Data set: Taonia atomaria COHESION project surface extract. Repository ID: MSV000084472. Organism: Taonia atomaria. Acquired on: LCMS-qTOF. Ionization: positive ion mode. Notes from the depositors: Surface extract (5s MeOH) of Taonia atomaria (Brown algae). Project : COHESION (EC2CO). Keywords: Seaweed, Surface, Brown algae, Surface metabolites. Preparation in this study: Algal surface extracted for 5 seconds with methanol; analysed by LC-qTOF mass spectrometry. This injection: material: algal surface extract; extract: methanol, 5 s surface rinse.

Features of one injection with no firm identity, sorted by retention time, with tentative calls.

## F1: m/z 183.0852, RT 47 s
{69.0334, 100%} "C4H5O+"
{149.0232, 41%}
{83.0491, 24%} "C5H7O+"
{85.0287, 22%} "C4H5O2+ (C2H10O4 lost)"
{57.0336, 21%} "C3H5O+"
{146.0300, 18%}
{61.0284, 18%} "C2H5O2+"
{99.0442, 12%} "C5H7O2+ (CH8O4 lost)"
{111.0440, 11%} "C6H7O2+ (H8O4 lost)"
{159.0141, 10%}
{110.0083, 9%}
{163.0391, 9%}
{116.9663, 8%}
{55.0545, 8%} "C4H7+"
{121.0283, 8%}
{81.0333, 8%} "C5H5O+"
{130.9816, 7%}
{136.0011, 7%}
{87.0436, 7%} "C4H7O2+ (C2H8O4 lost)"
{45.0332, 6%} "C2H5O+"
{118.0343, 5%}
{123.0135, 5%}
{137.9977, 5%}
{150.0266, 5%}
{167.0332, 4%}
{71.0488, 4%} "C4H7O+"
{129.0541, 4%} "C6H9O3+ (3 H2O lost)"
{144.9615, 4%}
Call: [M+H]+ of C6H14O6; a weak lead is Mannitol, OCC(O)C(O)C(O)C(O)CO or something close to it.
Ranked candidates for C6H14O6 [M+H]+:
- Mannitol, OCC(O)C(O)C(O)C(O)CO 0.58
- 3-[(1S)-1,2-dihydroxyethoxy]butane-1,2,4-triol, OCC(O)OC(CO)C(O)CO 0.06
- hexane-1,1,2,3,4,6-hexol, OCCC(O)C(O)C(O)C(O)O 0.04
- hexane-1,1,2,4,5,6-hexol, OCC(O)C(O)CC(O)C(O)O 0.04
- not listed 0.28

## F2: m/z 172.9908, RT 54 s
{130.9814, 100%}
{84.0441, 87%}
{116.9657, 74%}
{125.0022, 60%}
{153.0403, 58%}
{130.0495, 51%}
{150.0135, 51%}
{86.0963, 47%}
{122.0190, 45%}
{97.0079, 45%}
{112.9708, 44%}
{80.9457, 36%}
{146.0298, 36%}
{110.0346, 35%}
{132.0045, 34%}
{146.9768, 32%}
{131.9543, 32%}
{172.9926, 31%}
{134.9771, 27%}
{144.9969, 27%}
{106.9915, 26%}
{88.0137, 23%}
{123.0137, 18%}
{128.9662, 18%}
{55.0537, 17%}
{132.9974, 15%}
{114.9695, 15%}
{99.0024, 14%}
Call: Precursor loses CO to 144.9969, C2H2O to 130.9814, C2H4O2 to 112.9708.

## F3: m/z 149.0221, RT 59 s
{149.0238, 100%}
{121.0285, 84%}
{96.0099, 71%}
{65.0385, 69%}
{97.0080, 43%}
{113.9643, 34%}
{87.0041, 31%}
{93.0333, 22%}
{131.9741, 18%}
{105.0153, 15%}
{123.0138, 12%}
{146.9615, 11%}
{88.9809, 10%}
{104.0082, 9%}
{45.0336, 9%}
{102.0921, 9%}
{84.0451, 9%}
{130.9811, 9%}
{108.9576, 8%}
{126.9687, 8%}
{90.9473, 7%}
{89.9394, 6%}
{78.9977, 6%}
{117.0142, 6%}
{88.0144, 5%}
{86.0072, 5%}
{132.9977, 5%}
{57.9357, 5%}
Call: Ion formula C8H5O3+; adduct and structure open.

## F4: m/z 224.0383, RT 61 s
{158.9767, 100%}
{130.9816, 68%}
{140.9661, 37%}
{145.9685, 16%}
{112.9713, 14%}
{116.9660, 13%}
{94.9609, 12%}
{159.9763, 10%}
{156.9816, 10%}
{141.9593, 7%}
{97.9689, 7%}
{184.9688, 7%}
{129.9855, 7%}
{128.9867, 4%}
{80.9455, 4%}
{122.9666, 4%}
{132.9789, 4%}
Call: Reads as inorganic or metal-containing ion.

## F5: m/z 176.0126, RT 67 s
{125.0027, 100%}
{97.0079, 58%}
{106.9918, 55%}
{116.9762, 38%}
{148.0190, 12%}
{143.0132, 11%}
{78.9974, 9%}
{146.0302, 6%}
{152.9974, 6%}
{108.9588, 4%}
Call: Likely calcium adduct ion: CaC8H8O2+.

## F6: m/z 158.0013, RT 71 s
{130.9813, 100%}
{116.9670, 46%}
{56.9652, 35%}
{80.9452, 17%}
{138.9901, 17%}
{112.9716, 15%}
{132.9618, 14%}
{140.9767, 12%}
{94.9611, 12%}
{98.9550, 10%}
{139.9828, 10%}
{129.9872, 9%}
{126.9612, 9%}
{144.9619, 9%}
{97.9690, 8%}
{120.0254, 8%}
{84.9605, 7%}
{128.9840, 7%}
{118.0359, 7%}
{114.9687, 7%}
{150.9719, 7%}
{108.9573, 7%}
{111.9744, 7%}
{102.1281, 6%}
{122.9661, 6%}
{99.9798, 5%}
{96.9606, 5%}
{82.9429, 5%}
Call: Reads as inorganic or metal-containing ion.

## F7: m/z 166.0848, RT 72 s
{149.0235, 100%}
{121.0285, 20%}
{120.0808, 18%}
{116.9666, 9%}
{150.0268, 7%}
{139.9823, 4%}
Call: Ion formula C9H12NO2+; adduct and structure open. Some main peaks are unassigned, so the spectrum may be mixed.

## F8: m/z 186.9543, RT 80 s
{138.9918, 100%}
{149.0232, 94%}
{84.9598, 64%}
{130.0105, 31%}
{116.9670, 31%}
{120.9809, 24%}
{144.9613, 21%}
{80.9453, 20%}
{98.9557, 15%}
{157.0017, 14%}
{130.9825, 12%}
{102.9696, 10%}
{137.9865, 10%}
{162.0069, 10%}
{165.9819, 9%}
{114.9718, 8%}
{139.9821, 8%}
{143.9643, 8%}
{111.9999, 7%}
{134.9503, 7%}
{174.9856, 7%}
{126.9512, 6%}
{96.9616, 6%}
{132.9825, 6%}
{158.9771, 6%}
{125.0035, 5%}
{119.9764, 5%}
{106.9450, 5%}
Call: Reads as inorganic or metal-containing ion.

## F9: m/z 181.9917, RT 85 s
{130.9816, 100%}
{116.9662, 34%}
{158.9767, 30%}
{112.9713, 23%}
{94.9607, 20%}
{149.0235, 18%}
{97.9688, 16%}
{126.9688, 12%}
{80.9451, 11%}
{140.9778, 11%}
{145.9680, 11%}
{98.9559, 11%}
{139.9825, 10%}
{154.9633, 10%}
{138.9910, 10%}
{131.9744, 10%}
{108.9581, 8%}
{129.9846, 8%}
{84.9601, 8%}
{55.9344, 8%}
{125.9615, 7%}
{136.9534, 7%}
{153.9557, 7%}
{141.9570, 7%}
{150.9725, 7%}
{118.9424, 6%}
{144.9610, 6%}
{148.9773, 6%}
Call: Reads as inorganic or metal-containing ion.

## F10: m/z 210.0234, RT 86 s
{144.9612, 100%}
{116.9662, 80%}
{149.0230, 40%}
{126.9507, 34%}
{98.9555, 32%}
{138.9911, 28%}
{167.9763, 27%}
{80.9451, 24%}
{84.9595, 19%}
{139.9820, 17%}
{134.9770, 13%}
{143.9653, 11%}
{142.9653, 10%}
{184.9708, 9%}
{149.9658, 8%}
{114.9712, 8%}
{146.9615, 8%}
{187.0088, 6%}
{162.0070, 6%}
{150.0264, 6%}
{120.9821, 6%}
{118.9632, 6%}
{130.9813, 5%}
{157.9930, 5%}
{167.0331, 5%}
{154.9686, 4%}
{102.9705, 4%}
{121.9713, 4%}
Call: Reads as inorganic or metal-containing ion.

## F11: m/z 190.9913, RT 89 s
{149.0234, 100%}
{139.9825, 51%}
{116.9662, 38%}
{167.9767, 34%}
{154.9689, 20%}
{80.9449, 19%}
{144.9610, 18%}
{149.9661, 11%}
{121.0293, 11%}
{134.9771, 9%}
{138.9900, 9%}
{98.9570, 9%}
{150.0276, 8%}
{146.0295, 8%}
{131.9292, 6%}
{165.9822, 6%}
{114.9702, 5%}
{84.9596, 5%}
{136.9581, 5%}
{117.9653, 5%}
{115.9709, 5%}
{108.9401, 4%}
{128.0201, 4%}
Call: Likely calcium adduct ion: CaC4H9NO3S+.

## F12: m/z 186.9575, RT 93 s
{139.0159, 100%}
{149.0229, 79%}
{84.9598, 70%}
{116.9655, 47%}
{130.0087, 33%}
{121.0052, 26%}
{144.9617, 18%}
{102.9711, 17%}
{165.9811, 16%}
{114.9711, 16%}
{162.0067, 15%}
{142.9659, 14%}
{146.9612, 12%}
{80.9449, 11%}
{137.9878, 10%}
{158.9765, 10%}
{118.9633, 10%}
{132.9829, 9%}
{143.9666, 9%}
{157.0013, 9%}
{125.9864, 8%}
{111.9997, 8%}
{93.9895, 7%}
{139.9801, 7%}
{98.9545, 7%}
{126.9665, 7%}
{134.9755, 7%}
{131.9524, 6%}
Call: Reads as inorganic or metal-containing ion. A better scan would help confirm this.

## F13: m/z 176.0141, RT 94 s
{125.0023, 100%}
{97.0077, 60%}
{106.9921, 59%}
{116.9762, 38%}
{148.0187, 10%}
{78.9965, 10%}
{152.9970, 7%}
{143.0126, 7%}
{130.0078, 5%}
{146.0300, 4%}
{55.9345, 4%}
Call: Likely calcium adduct ion: CaC8H8O2+.

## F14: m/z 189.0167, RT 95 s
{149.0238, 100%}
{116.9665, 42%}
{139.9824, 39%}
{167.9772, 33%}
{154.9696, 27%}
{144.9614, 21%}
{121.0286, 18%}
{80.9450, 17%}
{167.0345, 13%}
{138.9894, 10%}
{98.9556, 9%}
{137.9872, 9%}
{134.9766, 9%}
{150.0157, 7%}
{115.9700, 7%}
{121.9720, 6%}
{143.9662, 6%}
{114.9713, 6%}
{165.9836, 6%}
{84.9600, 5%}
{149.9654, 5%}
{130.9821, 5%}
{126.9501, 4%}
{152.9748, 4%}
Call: Reads as inorganic or metal-containing ion.

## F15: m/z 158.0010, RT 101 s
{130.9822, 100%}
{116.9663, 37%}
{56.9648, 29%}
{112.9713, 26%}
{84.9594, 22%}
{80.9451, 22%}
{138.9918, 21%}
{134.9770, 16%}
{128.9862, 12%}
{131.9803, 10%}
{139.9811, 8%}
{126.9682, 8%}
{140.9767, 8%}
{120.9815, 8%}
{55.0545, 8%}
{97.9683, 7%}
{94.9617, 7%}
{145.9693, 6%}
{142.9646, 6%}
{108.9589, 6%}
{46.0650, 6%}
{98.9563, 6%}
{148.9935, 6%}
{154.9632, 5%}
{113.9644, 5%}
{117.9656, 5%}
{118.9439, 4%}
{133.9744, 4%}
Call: Reads as inorganic or metal-containing ion.

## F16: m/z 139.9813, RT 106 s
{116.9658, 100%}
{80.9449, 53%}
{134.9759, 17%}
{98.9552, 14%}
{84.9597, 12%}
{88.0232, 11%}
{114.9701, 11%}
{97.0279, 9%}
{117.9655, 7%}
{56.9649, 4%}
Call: Reads as inorganic or metal-containing ion.

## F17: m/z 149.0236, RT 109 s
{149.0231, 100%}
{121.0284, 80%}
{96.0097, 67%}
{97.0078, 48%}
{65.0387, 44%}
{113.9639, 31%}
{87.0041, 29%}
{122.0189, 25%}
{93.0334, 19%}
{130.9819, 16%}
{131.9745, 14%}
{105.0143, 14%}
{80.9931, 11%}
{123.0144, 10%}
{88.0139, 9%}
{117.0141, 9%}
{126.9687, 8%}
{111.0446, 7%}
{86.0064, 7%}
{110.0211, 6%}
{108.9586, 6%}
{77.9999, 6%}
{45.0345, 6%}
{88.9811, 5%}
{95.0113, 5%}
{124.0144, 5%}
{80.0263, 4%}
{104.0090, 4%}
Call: Unknown.

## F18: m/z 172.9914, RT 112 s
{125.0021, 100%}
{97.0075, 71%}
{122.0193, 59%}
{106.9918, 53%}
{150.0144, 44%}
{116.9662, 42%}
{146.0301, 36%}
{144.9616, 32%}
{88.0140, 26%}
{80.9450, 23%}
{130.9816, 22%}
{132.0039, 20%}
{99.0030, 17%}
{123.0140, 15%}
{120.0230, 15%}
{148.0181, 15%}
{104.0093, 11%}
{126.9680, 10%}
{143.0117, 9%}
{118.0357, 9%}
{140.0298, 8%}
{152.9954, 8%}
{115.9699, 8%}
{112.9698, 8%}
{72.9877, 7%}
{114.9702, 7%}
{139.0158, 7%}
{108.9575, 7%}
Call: Precursor loses C2H4 to 144.9616, C2H2O to 130.9816.

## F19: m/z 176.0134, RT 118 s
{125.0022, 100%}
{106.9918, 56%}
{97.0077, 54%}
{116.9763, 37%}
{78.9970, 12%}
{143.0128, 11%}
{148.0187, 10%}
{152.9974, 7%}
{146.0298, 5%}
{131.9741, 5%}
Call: Likely calcium adduct ion: CaC8H8O2+.
